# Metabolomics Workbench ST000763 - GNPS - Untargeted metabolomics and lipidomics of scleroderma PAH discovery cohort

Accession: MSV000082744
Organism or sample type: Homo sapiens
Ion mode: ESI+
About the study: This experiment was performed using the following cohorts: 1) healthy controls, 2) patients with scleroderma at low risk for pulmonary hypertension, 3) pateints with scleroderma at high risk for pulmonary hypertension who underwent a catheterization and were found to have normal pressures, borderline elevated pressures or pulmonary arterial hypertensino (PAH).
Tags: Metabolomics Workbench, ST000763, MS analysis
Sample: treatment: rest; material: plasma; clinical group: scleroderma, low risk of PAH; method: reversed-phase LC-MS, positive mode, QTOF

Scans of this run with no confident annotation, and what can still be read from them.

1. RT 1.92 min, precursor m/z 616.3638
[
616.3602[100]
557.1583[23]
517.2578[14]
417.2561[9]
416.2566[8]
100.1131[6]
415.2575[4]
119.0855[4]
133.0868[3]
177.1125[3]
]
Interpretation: Low-mass fragments fit 133.0868 C6H13O3+, 119.0855 C9H11+, 100.1131 C6H14N+. No confident formula. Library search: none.

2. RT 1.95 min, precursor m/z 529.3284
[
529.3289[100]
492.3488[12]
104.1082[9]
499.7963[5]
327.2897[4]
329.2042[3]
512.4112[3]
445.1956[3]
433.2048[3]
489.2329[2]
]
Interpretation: Low-mass fragments fit 104.1082 C5H14NO+. Commonly read as 104.1082 (choline), though other structures fit. No confident formula. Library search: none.

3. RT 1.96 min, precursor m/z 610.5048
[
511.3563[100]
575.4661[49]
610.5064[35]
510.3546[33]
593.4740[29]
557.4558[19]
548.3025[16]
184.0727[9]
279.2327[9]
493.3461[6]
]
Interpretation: Ion C36H68NO6+, likely [M+NH4]+ of C36H64O6; structure open.

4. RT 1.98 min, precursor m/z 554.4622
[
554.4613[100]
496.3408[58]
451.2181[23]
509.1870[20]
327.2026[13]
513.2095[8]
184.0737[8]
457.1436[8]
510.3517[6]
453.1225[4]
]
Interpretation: Best ion formula, uncertain: C29H64NO8+.

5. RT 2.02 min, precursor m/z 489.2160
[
377.0906[100] C15H23O7P2+
433.1524[72] C19H31O7P2+
489.2135[68] precursor
321.0275[45] C11H15O7P2+
147.0200[15] C5H8O3P+
175.0151[4]
241.0628[3]
]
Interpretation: Best ion formula, uncertain: C23H39O7P2+. This ion alone may not settle the call.

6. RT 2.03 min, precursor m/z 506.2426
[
377.0910[100] C15H23O7P2+
489.2163[89] C23H39O7P2+
433.1534[76] C19H31O7P2+
321.0287[37] C11H15O7P2+
506.2430[26] precursor
147.0203[9] C5H8O3P+
335.1759[5]
279.1152[3]
223.0523[2]
241.0626[2]
]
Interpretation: Ion C23H42NO7P2+, likely [M+NH4]+ of C23H38O7P2; structure open.
Ranked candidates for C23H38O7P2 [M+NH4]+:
CC(C)(C)c1cc(C(C)(C)C)c(OP2OCC3(CO2)COP(=O)(O)OC3)c(C(C)(C)C)c1 (in silico), p=0.18
not listed, p=0.82

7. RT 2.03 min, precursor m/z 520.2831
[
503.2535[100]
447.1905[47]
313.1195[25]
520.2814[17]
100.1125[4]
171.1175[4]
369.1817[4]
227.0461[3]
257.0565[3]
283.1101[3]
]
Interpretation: Candidate ion formulas, none certain: C30H38N3O5+ (100% of fragment height). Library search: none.

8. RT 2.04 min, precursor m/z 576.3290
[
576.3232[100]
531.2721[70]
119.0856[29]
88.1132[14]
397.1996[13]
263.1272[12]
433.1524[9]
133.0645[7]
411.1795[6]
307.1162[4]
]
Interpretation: Losses from the precursor: C2H7N to 531.2721. Low-mass fragments fit 119.0856 C9H11+, 88.1132 C5H14N+. Candidate ion formulas, none certain: C28H51NO9P+ (93% of fragment height); C35H46NO6+ (94% of fragment height). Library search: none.

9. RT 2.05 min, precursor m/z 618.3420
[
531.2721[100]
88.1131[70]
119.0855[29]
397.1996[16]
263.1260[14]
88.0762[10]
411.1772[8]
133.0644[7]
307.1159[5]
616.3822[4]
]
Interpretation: Low-mass fragments fit 119.0855 C9H11+, 88.1131 C5H14N+, 88.0762 C4H10NO+. No confident formula. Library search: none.

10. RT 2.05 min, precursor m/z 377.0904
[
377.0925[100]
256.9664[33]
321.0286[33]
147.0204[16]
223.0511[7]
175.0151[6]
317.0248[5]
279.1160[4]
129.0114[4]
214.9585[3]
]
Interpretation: Reads as iron adduct ion (FeC17H23NO5+).

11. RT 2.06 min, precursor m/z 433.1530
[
433.1544[100] precursor
377.0919[25] C20H19NaO4P+
321.0278[15] C16H11NaO4P+
335.1758[10]
223.0517[8]
279.1136[7]
271.2045[4]
215.1438[4] C15H19O+
244.9964[4] C10H7NaO4P+
147.1172[4] C11H15+
]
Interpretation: Ion C24H27NaO4P+, likely [M+Na]+ of C24H27O4P; structure open. This ion alone may not settle the call.

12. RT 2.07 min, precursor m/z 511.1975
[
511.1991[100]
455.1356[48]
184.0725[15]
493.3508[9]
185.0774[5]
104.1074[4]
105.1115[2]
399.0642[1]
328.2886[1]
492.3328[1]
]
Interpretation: Losses from the precursor: C4H8 to 455.1356. Low-mass fragments fit 104.1074 C5H14NO+. No confident formula. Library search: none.

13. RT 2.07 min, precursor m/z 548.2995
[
531.2729[100] C33H39O6+
119.0861[58] C9H11+
548.2986[28] precursor
263.1282[24] C15H19O4+
397.2011[24] C24H29O5+
133.0651[17] C9H9O+
411.1814[14] C24H27O6+
307.1183[9] C16H19O6+
235.1484[5] C18H19+
243.1019[3]
]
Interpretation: Ion C33H42NO6+, likely [M+NH4]+ of C33H38O6; structure open.

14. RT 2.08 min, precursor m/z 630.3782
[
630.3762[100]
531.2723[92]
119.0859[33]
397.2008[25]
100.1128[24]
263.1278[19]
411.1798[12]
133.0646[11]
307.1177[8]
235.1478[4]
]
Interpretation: Low-mass fragments fit 119.0859 C9H11+, 100.1128 C6H14N+. Candidate ion formulas, none certain: C39H52NO6+ (97% of fragment height). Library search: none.

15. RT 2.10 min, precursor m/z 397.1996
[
397.2026[100] precursor
119.0859[56] C9H11+
263.1246[12]
296.1978[12]
133.0645[7] C9H9O+
135.0784[6]
175.0123[5]
295.1912[4]
107.0878[4]
207.1073[4]
]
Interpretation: Best ion formula, uncertain: C24H29O5+.
Ranked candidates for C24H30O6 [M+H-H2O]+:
Dimethyldibenzylidene sorbitol, Cc1ccc(C2OC3COC(c4ccc(C)c(C)c4)OC3C(C(O)CO)O2)cc1C, p=0.17
not listed, p=0.83

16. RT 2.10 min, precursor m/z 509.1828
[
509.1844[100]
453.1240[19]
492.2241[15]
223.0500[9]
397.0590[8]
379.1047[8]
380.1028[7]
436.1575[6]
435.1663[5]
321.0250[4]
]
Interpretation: Losses from the precursor: C4H8 to 453.1240. No confident formula. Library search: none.

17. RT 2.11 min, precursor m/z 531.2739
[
531.2733[100] precursor
119.0857[64] C9H11+
133.0647[13] C9H9O+
397.2004[10] C24H29O5+
411.1792[8] C24H27O6+
263.1273[6] C15H19O4+
307.1183[5] C16H19O6+
235.1477[4] C18H19+
243.1026[3] C15H15O3+
91.0547[1]
]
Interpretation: Best ion formula, uncertain: C33H39O6+. This ion alone may not settle the call.

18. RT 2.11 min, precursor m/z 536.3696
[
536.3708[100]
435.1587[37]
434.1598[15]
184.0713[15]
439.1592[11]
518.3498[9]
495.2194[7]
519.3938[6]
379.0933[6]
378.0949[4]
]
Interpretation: The ion is C27H55NO7P+.

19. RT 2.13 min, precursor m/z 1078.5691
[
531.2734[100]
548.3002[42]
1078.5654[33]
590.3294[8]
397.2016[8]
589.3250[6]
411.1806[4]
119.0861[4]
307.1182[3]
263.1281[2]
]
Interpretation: Best ion formula, uncertain: C66H80NO12+. This ion alone may not settle the call. Some main peaks are unassigned, so the spectrum may be mixed.

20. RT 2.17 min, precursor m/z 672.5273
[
672.5244[100] precursor
459.2783[22] C20H43O11+
552.4350[13] C33H60O6+•
613.3458[7]
295.1935[6] C20H25NO+•
489.3559[6]
133.0852[5] C6H13O3+
296.1974[5] C17H28O4+•
177.1114[3] C8H17O4+
612.4660[3] C31H66NO10+
]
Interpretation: Best ion formula, uncertain: C34H74NO11+. Class: Organooxygen compounds.

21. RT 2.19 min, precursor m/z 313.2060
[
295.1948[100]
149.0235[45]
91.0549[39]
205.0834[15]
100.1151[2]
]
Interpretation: Losses from the precursor: H2O to 295.1948. Low-mass fragments fit 91.0549 C7H7+. Commonly read as 91.0549 (benzyl or tropylium), though other structures fit. No confident formula. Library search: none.

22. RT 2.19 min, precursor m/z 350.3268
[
151.0962[100] C6H15O4+
333.3003[37] C19H41O4+
350.3263[34] precursor
89.0602[22]
133.0857[7]
]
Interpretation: Tentatively 2-[2-(2-tridecoxyethoxy)ethoxy]ethanol, CCCCCCCCCCCCCOCCOCCOCCO or a related isomer (C19H40O4, [M+NH4]+). Class: Organooxygen compounds.
Ranked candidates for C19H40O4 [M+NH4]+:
2-[2-(2-tridecoxyethoxy)ethoxy]ethanol, CCCCCCCCCCCCCOCCOCCOCCO, p=0.51
not listed, p=0.49

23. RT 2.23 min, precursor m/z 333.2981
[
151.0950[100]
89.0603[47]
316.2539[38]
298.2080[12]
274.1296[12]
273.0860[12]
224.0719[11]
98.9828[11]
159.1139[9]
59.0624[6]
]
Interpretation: The ion is C19H41O4+. A better scan would help confirm this.

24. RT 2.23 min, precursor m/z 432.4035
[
432.4055[100] precursor
100.1120[52] C6H14N+
415.2125[22]
119.0858[11] C9H11+
135.0791[5]
83.0856[4] C6H11+
281.1380[2]
415.2551[1]
295.1957[1]
]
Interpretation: Best ion formula, uncertain: C25H54NO4+.

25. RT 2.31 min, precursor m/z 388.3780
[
388.3800[100] precursor
100.1128[99] C6H14N+
129.0554[10]
371.3127[10]
371.2220[10]
353.3359[9]
83.0852[7] C6H11+
328.2352[6]
371.2522[4]
111.0454[4]
]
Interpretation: Best ion formula, uncertain: C23H50NO3+.

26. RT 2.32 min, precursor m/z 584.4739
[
584.4716[100] precursor
371.2272[38] C16H35O9+
526.3746[10]
133.0857[9] C6H13O3+
177.1110[6] C8H17O4+
567.4456[6] C30H63O9+
89.0611[4]
327.2018[2] C14H31O8+
525.3766[2]
221.1369[1]
]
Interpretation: Tentatively CCCCCCCCCCCCCCOCCOCCOCCOCCOCCOCCOCCOCCO or a related isomer (C30H62O9, [M+NH4]+). Class: Organooxygen compounds.
Ranked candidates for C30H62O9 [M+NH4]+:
CCCCCCCCCCCCCCOCCOCCOCCOCCOCCOCCOCCOCCO, p=0.39
CCCCCCCCCCCCC(C)OCCOCCOCCOCCOCCOCCOCCOCCO (in silico), p=0.05
not listed, p=0.56

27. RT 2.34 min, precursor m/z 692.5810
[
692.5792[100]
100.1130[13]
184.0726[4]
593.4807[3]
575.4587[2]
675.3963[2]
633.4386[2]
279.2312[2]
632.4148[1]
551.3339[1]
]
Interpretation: Low-mass fragments fit 100.1130 C6H14N+. Candidate ion formulas, none certain: C42H78NO6+ (46% of fragment height). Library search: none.

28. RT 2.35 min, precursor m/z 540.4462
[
540.4464[100] precursor
327.2023[48] C14H31O8+
133.0860[11]
523.4205[10] C28H59O8+
177.1120[6]
89.0608[6]
283.1746[2] C12H27O7+
221.1400[2]
239.1485[2]
505.4229[2]
]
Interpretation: Ion C28H62NO8+, likely [M+NH4]+ of C28H58O8; structure open.
Ranked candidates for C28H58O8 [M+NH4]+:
CCCCCCCCCCCCCCOCCOCCOCCOCCOCCOCCOCCO, p=0.26
CCCCCCCCCCCCC(C)OCCOCCOCCOCCOCCOCCOCCO (in silico), p=0.06
not listed, p=0.68

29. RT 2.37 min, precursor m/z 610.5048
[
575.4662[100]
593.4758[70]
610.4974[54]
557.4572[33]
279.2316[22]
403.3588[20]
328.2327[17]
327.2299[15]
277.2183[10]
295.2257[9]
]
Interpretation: Candidate ion formulas, none certain: C36H68NO6+ (86% of fragment height). The first would be C36H64O6 as [M+NH4]+. Assuming C36H68NO6+: assigned ions: 593.4758 C36H65O6+, 575.4662 C36H63O5+, 557.4572 C36H61O4+, 403.3588 C27H47O2+, 327.2299 C22H31O2+, 295.2257 C18H31O3+, 279.2316 C18H31O2+, 277.2183 C18H29O2+. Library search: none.

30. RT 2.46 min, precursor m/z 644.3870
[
644.3917[100] precursor
585.3206[14] C28H51NaO9P+
461.3207[11]
459.2817[5]
545.2838[5] C25H47NaO9P+
546.3593[3]
603.4680[2]
100.1126[2] C6H14N+
627.4597[2]
415.2570[2] C20H41NaO5P+
]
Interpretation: Best ion formula, uncertain: C31H60NNaO9P+. This ion alone may not settle the call.
